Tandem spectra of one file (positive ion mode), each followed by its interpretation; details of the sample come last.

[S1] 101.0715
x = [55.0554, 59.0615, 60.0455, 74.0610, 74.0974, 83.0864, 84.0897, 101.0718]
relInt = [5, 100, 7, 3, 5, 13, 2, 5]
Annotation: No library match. No confident formula. tR 41.0 min.

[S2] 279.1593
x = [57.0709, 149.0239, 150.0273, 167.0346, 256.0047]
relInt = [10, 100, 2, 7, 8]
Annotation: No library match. No confident formula. Small ions: 57.0709 C4H9+. tR 41.1 min.

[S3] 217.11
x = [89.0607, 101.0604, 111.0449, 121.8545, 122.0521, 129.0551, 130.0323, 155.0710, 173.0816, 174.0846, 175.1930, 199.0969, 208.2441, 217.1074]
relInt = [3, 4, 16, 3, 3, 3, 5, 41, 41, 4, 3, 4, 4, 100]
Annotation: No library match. No confident formula. Small ions: 89.0607 C4H9O2+. tR 41.0 min.

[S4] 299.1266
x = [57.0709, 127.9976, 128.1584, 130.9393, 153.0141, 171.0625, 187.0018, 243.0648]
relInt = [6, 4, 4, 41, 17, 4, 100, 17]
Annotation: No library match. No confident formula. tR 41.0 min.

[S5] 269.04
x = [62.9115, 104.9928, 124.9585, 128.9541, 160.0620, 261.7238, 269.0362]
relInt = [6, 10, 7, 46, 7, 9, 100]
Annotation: Reads as inorganic or metal-containing ion. Confidence 0.65. tR 41.0 min.

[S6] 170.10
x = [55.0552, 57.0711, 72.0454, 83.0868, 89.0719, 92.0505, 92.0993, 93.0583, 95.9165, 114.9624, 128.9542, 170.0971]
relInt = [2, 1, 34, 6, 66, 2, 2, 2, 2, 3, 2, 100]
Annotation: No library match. No confident formula. tR 40.9 min.

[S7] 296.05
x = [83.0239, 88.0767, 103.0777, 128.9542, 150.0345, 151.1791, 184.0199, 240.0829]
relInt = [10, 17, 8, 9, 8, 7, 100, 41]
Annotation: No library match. No confident formula. Small ions: 88.0767 C4H10NO+, 83.0239 C3H3N2O+. tR 41.0 min.

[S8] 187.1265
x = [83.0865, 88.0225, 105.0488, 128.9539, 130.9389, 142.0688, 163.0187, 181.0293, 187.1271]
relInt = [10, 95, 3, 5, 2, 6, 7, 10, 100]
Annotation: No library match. No confident formula. Small ions: 83.0865 C6H11+. tR 40.8 min.

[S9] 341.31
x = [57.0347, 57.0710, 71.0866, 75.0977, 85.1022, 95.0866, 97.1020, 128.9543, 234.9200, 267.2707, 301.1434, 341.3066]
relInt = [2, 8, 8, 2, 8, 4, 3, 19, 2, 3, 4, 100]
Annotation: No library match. No confident formula. Small ions: 97.1020 C7H13+, 95.0866 C7H11+, 85.1022 C6H13+, 71.0866 C5H11+. tR 40.8 min.

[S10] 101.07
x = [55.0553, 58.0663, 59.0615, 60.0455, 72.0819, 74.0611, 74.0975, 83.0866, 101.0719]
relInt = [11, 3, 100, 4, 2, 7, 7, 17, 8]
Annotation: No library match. No confident formula. Small ions: 74.0611 C3H8NO+. tR 40.8 min.

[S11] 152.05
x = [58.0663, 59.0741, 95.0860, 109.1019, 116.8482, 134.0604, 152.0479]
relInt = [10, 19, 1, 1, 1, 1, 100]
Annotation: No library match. No confident formula. tR 40.8 min.

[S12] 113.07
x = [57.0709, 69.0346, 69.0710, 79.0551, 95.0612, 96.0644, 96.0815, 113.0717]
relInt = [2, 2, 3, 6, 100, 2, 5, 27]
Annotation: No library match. No confident formula. Small ions: 95.0612 C5H7N2+. tR 41.1 min.

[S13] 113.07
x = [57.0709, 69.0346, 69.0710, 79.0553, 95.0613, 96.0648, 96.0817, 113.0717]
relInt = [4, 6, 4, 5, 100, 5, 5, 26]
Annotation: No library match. No confident formula. Small ions: 95.0613 C5H7N2+. tR 40.8 min.

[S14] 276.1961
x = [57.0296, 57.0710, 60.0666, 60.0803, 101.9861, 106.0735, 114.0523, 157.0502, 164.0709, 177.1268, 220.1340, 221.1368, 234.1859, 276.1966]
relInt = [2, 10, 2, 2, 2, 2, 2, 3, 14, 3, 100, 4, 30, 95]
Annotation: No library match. No confident formula. tR 40.7 min.

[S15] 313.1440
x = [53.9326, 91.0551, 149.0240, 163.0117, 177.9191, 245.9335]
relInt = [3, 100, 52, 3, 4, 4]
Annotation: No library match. No confident formula. Small ions: 91.0551 C7H7+. Often a marker: 91.0551 (benzyl or tropylium); isomers are possible. tR 40.7 min.

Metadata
Sample origin: Nocardioides_sp
Mass spectrometer: Q Exactive
Preparation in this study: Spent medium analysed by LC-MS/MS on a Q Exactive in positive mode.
This injection: strain: URHA0020; treatment: bacterial isolate incubation in plant exudates; method: Q Exactive, positive mode, LC-MS/MS; material: spent medium
Title: Avena isolates exudates uptake
Tags: Avena, isolates, exudates, uptake
